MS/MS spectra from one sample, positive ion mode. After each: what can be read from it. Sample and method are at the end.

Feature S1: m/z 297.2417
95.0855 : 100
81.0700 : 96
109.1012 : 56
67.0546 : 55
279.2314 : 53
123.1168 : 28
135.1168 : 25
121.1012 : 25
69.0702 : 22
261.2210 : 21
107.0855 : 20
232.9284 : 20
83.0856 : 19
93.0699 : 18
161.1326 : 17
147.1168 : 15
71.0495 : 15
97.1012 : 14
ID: Tentatively the lipid FA 18:1;O2 (C18H34O4, [M+H-H2O]+). tR 5.3 min.
Fragment ions: m/z 67.0546 C5H7+ | m/z 69.0702 C5H9+ | m/z 71.0495 C4H7O+ | m/z 81.0700 C6H9+ | m/z 83.0856 C6H11+ | m/z 93.0699 C7H9+ | m/z 95.0855 C7H11+ | m/z 97.1012 C7H13+ | m/z 107.0855 C8H11+ | m/z 109.1012 C8H13+ | m/z 121.1012 C9H13+ | m/z 123.1168 C9H15+ | m/z 135.1168 C10H15+ | m/z 147.1168 C11H15+ | m/z 161.1326 C12H17+ | m/z 261.2210 C18H29O+ | m/z 279.2314 C18H31O2+

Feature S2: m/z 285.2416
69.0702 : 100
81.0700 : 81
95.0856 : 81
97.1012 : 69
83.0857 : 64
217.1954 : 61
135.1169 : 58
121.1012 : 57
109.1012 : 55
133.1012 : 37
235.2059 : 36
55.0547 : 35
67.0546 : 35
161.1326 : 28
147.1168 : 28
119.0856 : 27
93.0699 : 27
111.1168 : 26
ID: Ion formula C17H33O3+; adduct and structure open. Class: Fatty Acyls. tR 5.3 min.
Fragment ions: m/z 55.0547 C4H7+ | m/z 67.0546 C5H7+ | m/z 69.0702 C5H9+ | m/z 81.0700 C6H9+ | m/z 83.0857 C6H11+ | m/z 93.0699 C7H9+ | m/z 95.0856 C7H11+ | m/z 97.1012 C7H13+ | m/z 109.1012 C8H13+ | m/z 111.1168 C8H15+ | m/z 119.0856 C9H11+ | m/z 121.1012 C9H13+ | m/z 133.1012 C10H13+ | m/z 135.1169 C10H15+ | m/z 147.1168 C11H15+ | m/z 217.1954 C16H25+ | m/z 235.2059 C16H27O+

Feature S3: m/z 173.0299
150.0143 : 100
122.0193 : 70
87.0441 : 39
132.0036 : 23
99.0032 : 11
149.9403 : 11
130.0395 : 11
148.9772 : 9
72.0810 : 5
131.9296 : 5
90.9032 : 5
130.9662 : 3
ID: No formula scored well. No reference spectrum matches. tR 5.4 min.

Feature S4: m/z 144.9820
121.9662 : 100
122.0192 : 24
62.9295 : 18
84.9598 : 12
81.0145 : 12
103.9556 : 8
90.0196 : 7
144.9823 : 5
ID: Reads as inorganic or metal-containing ion. tR 5.4 min.

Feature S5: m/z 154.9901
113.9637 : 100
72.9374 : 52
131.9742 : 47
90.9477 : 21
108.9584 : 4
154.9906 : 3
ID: Reads as inorganic or metal-containing ion. tR 5.4 min.

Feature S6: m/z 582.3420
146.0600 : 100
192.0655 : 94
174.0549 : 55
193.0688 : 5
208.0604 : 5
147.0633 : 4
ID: Ion formula probably C34H48NO7+. tR 5.5 min.
Fragment ions: m/z 146.0600 C9H8NO+ | m/z 174.0549 C10H8NO2+ | m/z 192.0655 C10H10NO3+ | m/z 208.0604 C10H10NO4+

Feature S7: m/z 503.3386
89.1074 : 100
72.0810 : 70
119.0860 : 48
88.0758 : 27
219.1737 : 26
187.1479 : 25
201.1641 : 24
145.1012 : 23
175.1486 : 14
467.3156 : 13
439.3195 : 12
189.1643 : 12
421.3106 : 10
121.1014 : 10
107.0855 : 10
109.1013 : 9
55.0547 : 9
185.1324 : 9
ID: Ion formula probably C30H47O6+. A better scan would help confirm this. tR 5.5 min.
Fragment ions: m/z 55.0547 C4H7+ | m/z 107.0855 C8H11+ | m/z 109.1013 C8H13+ | m/z 119.0860 C9H11+ | m/z 121.1014 C9H13+ | m/z 145.1012 C11H13+ | m/z 175.1486 C13H19+ | m/z 185.1324 C14H17+ | m/z 187.1479 C14H19+ | m/z 189.1643 C14H21+ | m/z 201.1641 C15H21+ | m/z 219.1737 C15H23O+ | m/z 421.3106 C29H41O2+ | m/z 439.3195 C29H43O3+ | m/z 467.3156 C30H43O4+

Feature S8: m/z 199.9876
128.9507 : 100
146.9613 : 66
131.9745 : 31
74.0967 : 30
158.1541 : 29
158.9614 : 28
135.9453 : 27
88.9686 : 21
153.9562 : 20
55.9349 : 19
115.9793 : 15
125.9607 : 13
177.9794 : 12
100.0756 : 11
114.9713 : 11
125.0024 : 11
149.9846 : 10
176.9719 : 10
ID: Reads as inorganic or metal-containing ion. tR 5.5 min.

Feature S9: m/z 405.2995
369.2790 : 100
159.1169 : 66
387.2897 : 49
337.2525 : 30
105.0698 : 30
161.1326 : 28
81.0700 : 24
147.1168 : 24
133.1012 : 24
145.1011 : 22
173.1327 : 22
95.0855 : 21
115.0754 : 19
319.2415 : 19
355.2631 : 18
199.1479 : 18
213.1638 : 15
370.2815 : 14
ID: [M+H]+ of C25H40O4; probably COC(=O)CCC(C)C1CCC2C3CC(=O)C4CC(O)CCC4(C)C3CCC12C or a near isomer. Class: Steroids and steroid derivatives. tR 5.6 min.
Fragment ions: m/z 81.0700 C6H9+ | m/z 95.0855 C7H11+ | m/z 105.0698 C8H9+ | m/z 115.0754 C6H11O2+ | m/z 133.1012 C10H13+ | m/z 145.1011 C11H13+ | m/z 147.1168 C11H15+ | m/z 159.1169 C12H15+ | m/z 161.1326 C12H17+ | m/z 173.1327 C13H17+ | m/z 199.1479 C15H19+ | m/z 213.1638 C16H21+ | m/z 319.2415 C24H31+ | m/z 337.2525 C24H33O+ | m/z 355.2631 C24H35O2+ | m/z 369.2790 C25H37O2+ | m/z 387.2897 C25H39O3+
Structure candidates for C25H40O4 [M+H]+, most likely first: COC(=O)CCC(C)C1CCC2C3C(=O)CC4CC(O)CCC4(C)C3CCC12C 0.24 | COC(=O)CCC(C)C1CCC2C3CC(=O)C4CC(O)CCC4(C)C3CCC12C 0.08 | none of these 0.68

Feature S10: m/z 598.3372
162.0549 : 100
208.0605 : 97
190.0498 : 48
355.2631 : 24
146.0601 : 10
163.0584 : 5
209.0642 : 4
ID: No formula scored well. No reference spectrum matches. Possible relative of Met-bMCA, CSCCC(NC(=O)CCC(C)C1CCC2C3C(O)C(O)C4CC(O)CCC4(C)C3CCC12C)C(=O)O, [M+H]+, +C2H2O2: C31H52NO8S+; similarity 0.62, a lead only. tR 5.6 min.

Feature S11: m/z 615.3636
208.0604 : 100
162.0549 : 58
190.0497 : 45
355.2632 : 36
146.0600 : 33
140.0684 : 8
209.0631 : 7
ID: Ion formula probably C34H51N2O8+. Class: Steroids and steroid derivatives. tR 5.6 min.
Fragment ions: m/z 146.0600 C9H8NO+ | m/z 162.0549 C9H8NO2+ | m/z 190.0497 C10H8NO3+ | m/z 208.0604 C10H10NO4+ | m/z 355.2632 C24H35O2+

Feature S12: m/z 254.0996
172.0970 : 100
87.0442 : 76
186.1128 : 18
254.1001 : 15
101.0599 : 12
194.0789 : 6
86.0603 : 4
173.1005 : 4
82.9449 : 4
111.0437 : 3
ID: Tentatively 2-[acetyl(2-acetyloxyethyl)amino]ethyl acetate, CC(=O)OCCN(CCOC(C)=O)C(C)=O (C10H17NO5, [M+Na]+). tR 5.6 min.
Fragment ions: m/z 86.0603 C4H8NO+ | m/z 87.0442 C4H7O2+ | m/z 101.0599 C5H9O2+ | m/z 172.0970 C8H14NO3+ | m/z 186.1128 C9H16NO3+ | m/z 194.0789 C8H13NNaO3+ | m/z 254.1001 precursor
Structure candidates for C10H17NO5 [M+Na]+, most likely first: 2-[acetyl(2-acetyloxyethyl)amino]ethyl acetate, CC(=O)OCCN(CCOC(C)=O)C(C)=O 0.65 | none of these 0.35

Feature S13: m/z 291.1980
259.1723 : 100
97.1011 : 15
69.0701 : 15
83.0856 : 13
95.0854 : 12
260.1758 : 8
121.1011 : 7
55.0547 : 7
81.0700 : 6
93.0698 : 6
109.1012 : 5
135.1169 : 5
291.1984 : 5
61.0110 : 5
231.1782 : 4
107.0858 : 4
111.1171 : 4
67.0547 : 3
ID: Neutral losses: CH4O to 259.1723. Small ions: 97.1011 C7H13+, 83.0856 C6H11+, 81.0700 C6H9+, 69.0701 C5H9+, 55.0547 C4H7+. Tentative formulas, best first: C15H31O3S+ (score 0.35, explains 95%). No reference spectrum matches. tR 5.6 min.

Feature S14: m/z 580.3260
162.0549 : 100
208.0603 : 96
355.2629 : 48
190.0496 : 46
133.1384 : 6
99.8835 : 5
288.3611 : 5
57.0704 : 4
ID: Tentative formulas, best first: C34H46NO7+ (score 0.76, explains 84%). If C34H46NO7+: peaks explained: 355.2629 C24H35O2+, 208.0603 C10H10NO4+, 190.0496 C10H8NO3+, 162.0549 C9H8NO2+, 57.0704 C4H9+. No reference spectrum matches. tR 5.6 min.

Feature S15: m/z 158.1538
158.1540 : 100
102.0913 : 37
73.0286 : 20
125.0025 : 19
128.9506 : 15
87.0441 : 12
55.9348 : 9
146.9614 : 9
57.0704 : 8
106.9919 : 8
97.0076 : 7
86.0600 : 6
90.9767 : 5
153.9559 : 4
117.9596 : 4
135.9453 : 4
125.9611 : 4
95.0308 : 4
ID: Ion C9H20NO+, likely [M+H]+ of C9H19NO; structure open. tR 5.6 min.

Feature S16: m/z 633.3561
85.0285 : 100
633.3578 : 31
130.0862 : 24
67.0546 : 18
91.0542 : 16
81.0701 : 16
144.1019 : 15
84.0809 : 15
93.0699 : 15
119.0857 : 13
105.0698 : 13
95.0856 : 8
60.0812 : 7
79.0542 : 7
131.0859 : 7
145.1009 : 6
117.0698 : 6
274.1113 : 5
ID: Small ions: 145.1009 C11H13+, 144.1019 C7H14NO2+, 131.0859 C10H11+, 130.0862 C6H12NO2+, 119.0857 C9H11+, 117.0698 C9H9+, 105.0698 C8H9+, 95.0856 C7H11+, 93.0699 C7H9+, 91.0542 C7H7+, 85.0285 C4H5O2+, 84.0809 C5H10N+, 81.0701 C6H9+, 79.0542 C6H7+, 67.0546 C5H7+, 60.0812 C3H10N+. Commonly read as 91.0542 (benzyl or tropylium), 85.0285 (the acylcarnitine marker), 84.0809 (lysine or pipecolate immonium), though other structures fit. Tentative formulas, best first: C34H53N2O7S+ (score 0.29, explains 97%). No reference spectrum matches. tR 5.6 min.

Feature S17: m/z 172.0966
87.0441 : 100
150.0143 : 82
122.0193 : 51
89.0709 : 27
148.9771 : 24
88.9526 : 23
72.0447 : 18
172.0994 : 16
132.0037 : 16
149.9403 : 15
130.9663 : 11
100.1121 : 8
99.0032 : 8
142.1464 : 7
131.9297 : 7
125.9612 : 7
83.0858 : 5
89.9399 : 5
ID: Ion formula probably C8H14NO3+. Much of the strong signal is not assigned to this ion. tR 5.7 min.

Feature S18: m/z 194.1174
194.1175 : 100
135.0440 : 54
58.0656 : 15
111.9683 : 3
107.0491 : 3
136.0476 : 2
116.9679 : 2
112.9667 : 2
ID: Tentatively (4-carboxyphenyl)methyl-trimethylazanium, C[N+](C)(C)Cc1ccc(C(=O)O)cc1 (C11H16NO2, [M]+). tR 5.7 min.
Fragment ions: m/z 58.0656 C3H8N+ | m/z 107.0491 C7H7O+ | m/z 135.0440 C8H7O2+ | m/z 194.1175 precursor
Structure candidates for C11H16NO2 [M]+, most likely first: (4-carboxyphenyl)methyl-trimethylazanium, C[N+](C)(C)Cc1ccc(C(=O)O)cc1 0.57 | (3-carboxyphenyl)methyl-trimethylazanium, C[N+](C)(C)Cc1cccc(C(=O)O)c1 0.06 | none of these 0.37

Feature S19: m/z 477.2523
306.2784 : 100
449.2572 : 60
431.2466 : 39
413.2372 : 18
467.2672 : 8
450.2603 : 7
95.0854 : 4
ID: Neutral losses: CO to 449.2572, CH2O2 to 431.2466, CH2O2 + H2O to 413.2372. Tentative formulas, best first: C24H37N4O4S+ (score 0.25, explains 76%). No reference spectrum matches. tR 5.7 min.

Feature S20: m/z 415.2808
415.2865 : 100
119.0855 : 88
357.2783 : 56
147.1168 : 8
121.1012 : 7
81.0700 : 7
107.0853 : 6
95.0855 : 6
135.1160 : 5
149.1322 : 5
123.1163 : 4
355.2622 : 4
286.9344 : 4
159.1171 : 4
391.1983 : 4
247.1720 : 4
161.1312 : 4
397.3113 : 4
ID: Small ions: 149.1322 C11H17+, 147.1168 C11H15+, 121.1012 C9H13+, 119.0855 C9H11+, 107.0853 C8H11+, 95.0855 C7H11+, 81.0700 C6H9+. Tentative formulas, best first: C24H40NaO4+ (score 0.30, explains 75%). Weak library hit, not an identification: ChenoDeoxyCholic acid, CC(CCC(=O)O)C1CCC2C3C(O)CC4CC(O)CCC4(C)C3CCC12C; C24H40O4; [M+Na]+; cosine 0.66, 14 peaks. tR 5.8 min.

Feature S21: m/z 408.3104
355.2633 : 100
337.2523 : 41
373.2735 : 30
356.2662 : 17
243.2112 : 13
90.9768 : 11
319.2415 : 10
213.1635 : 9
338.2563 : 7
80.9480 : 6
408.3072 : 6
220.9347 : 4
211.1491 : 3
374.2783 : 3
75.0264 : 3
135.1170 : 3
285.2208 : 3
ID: [M+NH4]+ of C24H38O4; a weak lead is 7alpha-hydroxy-3-oxo-5beta-cholan-24-oate, CC(CCC(=O)O)C1CCC2C3C(O)CC4CC(=O)CCC4(C)C3CCC12C or something close to it. Class: Steroids and steroid derivatives. tR 5.8 min.
Fragment ions: m/z 213.1635 C16H21+ | m/z 243.2112 C18H27+ | m/z 319.2415 C24H31+ | m/z 337.2523 C24H33O+ | m/z 355.2633 C24H35O2+ | m/z 373.2735 C24H37O3+ | m/z 408.3072 precursor
Structure candidates for C24H38O4 [M+NH4]+, most likely first: 7alpha-hydroxy-3-oxo-5beta-cholan-24-oate, CC(CCC(=O)O)C1CCC2C3C(O)CC4CC(=O)CCC4(C)C3CCC12C 0.40 | 12alpha-hydroxy-3-oxo-5beta-cholan-24-oate, CC(CCC(=O)O)C1CCC2C3CCC4CC(=O)CCC4(C)C3CC(O)C12C 0.24 | 3beta-Hydroxy-11-oxo-5beta-cholan-24-oic Acid, CC(CCC(=O)O)C1CCC2C3CCC4CC(O)CCC4(C)C3C(=O)CC12C 0.06 | CC(CCC(=O)O)C1CCC2C3CC(=O)C4CC(O)CCC4(C)C3CCC12C 0.05 | none of these 0.25

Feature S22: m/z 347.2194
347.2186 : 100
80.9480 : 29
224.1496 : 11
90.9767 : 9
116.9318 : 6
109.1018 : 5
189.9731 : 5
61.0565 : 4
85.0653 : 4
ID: Ion formula probably C19H32NaO4+. A better scan would help confirm this. tR 5.8 min.

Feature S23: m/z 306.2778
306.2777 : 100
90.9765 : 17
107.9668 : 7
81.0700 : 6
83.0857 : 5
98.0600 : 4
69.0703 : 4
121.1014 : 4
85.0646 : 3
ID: Ion formula probably C20H36NO+. tR 5.8 min.
Fragment ions: m/z 69.0703 C5H9+ | m/z 81.0700 C6H9+ | m/z 83.0857 C6H11+ | m/z 85.0646 C5H9O+ | m/z 98.0600 C5H8NO+ | m/z 121.1014 C9H13+ | m/z 306.2777 precursor

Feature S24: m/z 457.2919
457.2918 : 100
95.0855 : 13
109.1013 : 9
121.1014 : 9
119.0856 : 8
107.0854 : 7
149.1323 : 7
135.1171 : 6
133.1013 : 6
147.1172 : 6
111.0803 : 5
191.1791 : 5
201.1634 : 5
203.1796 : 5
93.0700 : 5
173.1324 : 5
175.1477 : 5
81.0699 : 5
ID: Small ions: 173.1324 C13H17+, 149.1323 C11H17+, 147.1172 C11H15+, 135.1171 C10H15+, 133.1013 C10H13+, 121.1014 C9H13+, 119.0856 C9H11+, 109.1013 C8H13+, 107.0854 C8H11+, 95.0855 C7H11+, 93.0700 C7H9+, 81.0699 C6H9+. Tentative formulas, best first: C21H46O8P+ (score 0.10, explains 100%). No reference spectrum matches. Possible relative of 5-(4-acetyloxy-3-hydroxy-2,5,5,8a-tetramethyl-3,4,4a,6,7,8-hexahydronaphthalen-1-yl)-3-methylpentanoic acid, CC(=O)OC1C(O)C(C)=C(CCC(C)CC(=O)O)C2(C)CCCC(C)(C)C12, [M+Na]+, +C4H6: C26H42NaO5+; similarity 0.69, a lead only. tR 5.8 min.

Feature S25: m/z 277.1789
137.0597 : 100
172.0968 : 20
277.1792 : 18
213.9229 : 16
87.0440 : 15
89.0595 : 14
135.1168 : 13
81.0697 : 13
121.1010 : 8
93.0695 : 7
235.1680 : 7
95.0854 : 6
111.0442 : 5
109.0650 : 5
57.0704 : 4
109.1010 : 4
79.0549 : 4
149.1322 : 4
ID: Ion formula probably C17H25O3+. tR 5.8 min.
Fragment ions: m/z 57.0704 C4H9+ | m/z 81.0697 C6H9+ | m/z 87.0440 C4H7O2+ | m/z 93.0695 C7H9+ | m/z 95.0854 C7H11+ | m/z 109.0650 C7H9O+ | m/z 109.1010 C8H13+ | m/z 111.0442 C6H7O2+ | m/z 121.1010 C9H13+ | m/z 135.1168 C10H15+ | m/z 137.0597 C8H9O2+ | m/z 277.1792 precursor

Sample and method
Source: Mus musculus
Acquired on: Q Exactive
Preparation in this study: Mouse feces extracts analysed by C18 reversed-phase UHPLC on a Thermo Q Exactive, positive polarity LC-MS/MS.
Sample metadata: genotype: Fpr1 knockout; material: feces; medium: normal chow diet
Data set: SEED - Fpr1
